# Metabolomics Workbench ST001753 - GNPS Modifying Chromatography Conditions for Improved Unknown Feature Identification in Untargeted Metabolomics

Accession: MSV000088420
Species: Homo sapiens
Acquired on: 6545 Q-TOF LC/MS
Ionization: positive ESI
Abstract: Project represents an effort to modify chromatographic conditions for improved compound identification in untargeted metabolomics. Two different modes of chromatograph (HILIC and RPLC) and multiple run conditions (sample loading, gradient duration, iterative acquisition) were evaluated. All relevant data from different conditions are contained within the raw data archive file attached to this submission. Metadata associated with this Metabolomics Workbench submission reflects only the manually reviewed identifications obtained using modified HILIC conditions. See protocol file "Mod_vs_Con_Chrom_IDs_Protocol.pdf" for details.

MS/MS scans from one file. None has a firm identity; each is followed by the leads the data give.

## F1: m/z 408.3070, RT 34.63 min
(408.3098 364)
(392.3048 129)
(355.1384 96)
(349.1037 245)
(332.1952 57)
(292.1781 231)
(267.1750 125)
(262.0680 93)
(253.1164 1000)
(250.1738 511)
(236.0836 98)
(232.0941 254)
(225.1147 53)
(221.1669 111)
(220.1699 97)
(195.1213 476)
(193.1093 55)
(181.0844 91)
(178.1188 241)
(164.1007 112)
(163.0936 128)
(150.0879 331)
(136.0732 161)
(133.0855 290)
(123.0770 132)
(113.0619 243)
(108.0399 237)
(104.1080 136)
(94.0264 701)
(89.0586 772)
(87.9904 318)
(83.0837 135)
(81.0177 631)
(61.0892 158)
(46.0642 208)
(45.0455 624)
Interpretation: Low-mass fragments fit 104.1080 C5H14NO+, 89.0586 C4H9O2+, 46.0642 C2H8N+. Commonly read as 89.0586 (polyethylene glycol unit), though other structures fit. No confident formula. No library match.

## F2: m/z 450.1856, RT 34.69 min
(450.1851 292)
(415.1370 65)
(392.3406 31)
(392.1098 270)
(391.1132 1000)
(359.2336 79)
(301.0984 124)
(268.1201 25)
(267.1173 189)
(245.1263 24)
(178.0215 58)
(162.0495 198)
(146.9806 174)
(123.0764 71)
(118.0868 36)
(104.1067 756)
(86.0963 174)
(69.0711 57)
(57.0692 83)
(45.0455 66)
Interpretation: A weak lead: LPC 9:1;O2, C17H34NO9P, [M+Na]+. (p = 0.53).
Peak formulas, by exact mass: 450.1851: precursor; 392.1098: C13H24NNaO9P+; 391.1132: C14H25NaO9P+; 267.1173: C12H20NaO5+; 146.9806: C2H5NaO4P+; 123.0764: C6H12NaO+; 104.1067: C5H14NO+; 86.0963: C5H12N+; 69.0711: C5H9+; 57.0692: C4H9+

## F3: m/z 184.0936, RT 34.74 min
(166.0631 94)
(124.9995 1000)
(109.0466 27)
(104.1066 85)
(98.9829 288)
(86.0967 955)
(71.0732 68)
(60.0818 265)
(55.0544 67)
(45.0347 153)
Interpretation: Ion C7H15NNaO3+, likely [M+Na]+ of C7H15NO3; structure open. Another ion of the same compound would help confirm this. (p = 0.76).
Peak formulas, by exact mass: 104.1066: C5H14NO+; 86.0967: C5H12N+; 60.0818: C3H10N+; 55.0544: C4H7+; 45.0347: C2H5O+

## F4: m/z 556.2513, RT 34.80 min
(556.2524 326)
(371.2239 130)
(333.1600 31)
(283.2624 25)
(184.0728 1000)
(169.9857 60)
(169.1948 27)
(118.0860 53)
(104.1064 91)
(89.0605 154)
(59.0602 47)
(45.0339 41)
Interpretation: Low-mass fragments fit 118.0860 C5H12NO2+, 104.1064 C5H14NO+, 89.0605 C4H9O2+. Commonly read as 89.0605 (polyethylene glycol unit), though other structures fit. No confident formula. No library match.

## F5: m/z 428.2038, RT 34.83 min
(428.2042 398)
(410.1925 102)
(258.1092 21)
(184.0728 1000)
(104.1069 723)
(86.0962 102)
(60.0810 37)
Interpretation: Probably LPC 9:1;O2, C17H34NO9P, as [M+H]+. (p = 0.78).
Peak formulas, by exact mass: 428.2042: precursor; 410.1925: C17H33NO8P+; 184.0728: C5H15NO4P+; 104.1069: C5H14NO+; 86.0962: C5H12N+

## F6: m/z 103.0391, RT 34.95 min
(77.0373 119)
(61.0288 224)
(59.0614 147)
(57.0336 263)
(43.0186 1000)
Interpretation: [M+H]+ of C4H6O3; best candidate, uncertain: Acetoacetic acid, CC(=O)CC(=O)O. (p = 0.58).
Peak formulas, by exact mass: 61.0288: C2H5O2+; 57.0336: C3H5O+; 43.0186: C2H3O+
Possible structures for C4H6O3 [M+H]+ (probability): Acetoacetic acid, CC(=O)CC(=O)O 58%; not listed 42%

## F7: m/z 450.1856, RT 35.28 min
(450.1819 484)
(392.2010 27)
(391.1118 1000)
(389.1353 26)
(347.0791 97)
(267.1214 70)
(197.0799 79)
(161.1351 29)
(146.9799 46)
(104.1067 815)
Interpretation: A weak lead: LPC 9:1;O2, C17H34NO9P, [M+Na]+. (p = 0.51).
Peak formulas, by exact mass: 450.1819: precursor; 391.1118: C14H25NaO9P+; 104.1067: C5H14NO+

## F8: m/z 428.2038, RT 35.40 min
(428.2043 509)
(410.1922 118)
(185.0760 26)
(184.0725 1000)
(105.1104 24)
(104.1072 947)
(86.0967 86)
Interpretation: Probably LPC 9:1;O2, C17H34NO9P, as [M+H]+. (p = 0.77).
Peak formulas, by exact mass: 428.2043: precursor; 410.1922: C17H33NO8P+; 184.0725: C5H15NO4P+; 104.1072: C5H14NO+; 86.0967: C5H12N+

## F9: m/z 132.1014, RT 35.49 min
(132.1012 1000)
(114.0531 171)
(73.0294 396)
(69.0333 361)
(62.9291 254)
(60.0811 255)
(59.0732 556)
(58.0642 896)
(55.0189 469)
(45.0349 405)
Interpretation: Likely Beta-alanine betaine, C[N+](C)(C)CCC(=O)[O-] or a close isomer (C6H13NO2, [M+H]+). This scan alone may not settle the call. (p = 0.72).
Peak formulas, by exact mass: 132.1012: precursor; 73.0294: C3H5O2+; 69.0333: C4H5O+; 60.0811: C3H10N+ protonated trimethylamine; 58.0642: C3H8N+ dimethyliminium; 55.0189: C3H3O+; 45.0349: C2H5O+
Possible structures for C6H13NO2 [M+H]+ (probability): Beta-alanine betaine, C[N+](C)(C)CCC(=O)[O-] 72%; not listed 28%

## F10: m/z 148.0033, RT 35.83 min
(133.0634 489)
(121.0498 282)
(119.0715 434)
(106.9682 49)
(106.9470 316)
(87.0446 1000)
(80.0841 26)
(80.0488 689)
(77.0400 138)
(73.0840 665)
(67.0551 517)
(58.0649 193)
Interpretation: No confident formula. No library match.

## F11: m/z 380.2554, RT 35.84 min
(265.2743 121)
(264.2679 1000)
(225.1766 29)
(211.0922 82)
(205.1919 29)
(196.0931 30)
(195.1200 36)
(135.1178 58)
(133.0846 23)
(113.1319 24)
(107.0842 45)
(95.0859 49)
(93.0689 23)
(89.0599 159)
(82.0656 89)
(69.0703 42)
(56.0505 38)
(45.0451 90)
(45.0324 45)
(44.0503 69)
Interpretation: Composition C18H39NO5P+; not identified further.

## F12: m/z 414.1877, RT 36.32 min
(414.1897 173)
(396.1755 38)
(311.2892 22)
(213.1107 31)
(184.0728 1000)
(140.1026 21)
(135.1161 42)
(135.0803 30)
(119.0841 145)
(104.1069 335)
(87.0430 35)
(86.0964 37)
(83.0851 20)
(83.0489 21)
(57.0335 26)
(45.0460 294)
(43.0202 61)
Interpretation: A weak lead: LPC 8:1;O2, C16H32NO9P, [M+H]+. (p = 0.78).
Peak formulas, by exact mass: 414.1897: precursor; 184.0728: C5H15NO4P+; 135.1161: C10H15+; 119.0841: C9H11+; 104.1069: C5H14NO+

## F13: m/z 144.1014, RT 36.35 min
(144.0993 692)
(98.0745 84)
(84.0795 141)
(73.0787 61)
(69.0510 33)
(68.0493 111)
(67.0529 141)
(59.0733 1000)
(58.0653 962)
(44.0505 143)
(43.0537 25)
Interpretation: Tentative formulas, best first: C7H14NO2+ (83% of fragment height). Assuming C7H14NO2+: peaks explained: 84.0795 C5H10N+, 68.0493 C4H6N+, 67.0529 C5H7+, 58.0653 C3H8N+, 44.0505 C2H6N+. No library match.

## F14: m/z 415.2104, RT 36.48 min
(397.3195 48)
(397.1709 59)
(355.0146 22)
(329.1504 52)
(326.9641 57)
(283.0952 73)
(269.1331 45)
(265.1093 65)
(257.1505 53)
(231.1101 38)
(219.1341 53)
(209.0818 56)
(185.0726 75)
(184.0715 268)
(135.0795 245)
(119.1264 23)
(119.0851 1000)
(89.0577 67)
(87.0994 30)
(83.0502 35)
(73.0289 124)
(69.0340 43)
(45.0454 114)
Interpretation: Ion C24H31O6+, likely [M+H]+ of C24H30O6; structure open. (p = 0.75).
Peak formulas, by exact mass: 329.1504: C23H21O2+; 283.0952: C17H15O4+; 269.1331: C21H17+; 265.1093: C14H17O5+; 209.0818: C11H13O4+; 135.0795: C9H11O+; 119.0851: C9H11+; 73.0289: C3H5O2+; 69.0340: C4H5O+
Possible structures (probability): Dimethyldibenzylidene sorbitol, Cc1ccc(C2OC3COC(c4ccc(C)c(C)c4)OC3C(C(O)CO)O2)cc1C as [M+H]+ 14%; CCc1ccc(C2OC3COC(c4ccc(CC)cc4)OC3C(C(O)CO)O2)cc1 as [M+H]+ 12%; Schizandrin, COc1cc2c(c(OC)c1OC)-c1c(cc(OC)c(OC)c1OC)CC(C)(O)C(C)C2 as [M+H-H2O]+ 6%; not listed 68%

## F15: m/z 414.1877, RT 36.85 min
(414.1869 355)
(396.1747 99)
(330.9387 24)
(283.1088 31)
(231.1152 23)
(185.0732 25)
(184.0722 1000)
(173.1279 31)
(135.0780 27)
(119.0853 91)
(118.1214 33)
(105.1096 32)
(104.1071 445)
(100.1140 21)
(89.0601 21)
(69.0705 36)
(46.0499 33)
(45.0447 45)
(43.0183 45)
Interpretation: A weak lead: LPC 8:1;O2, C16H32NO9P, [M+H]+. (p = 0.65).
Peak formulas, by exact mass: 414.1869: precursor; 396.1747: C16H31NO8P+; 184.0722: C5H15NO4P+; 119.0853: C9H11+; 104.1071: C5H14NO+; 43.0183: C2H3O+

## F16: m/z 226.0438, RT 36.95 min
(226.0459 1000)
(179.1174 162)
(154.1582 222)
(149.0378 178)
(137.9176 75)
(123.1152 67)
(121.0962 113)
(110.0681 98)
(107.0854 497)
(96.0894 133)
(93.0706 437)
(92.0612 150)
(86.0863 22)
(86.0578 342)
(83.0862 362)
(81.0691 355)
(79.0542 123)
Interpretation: Tentative formulas, best first: C11H13ClNS+ (48% of fragment height). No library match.
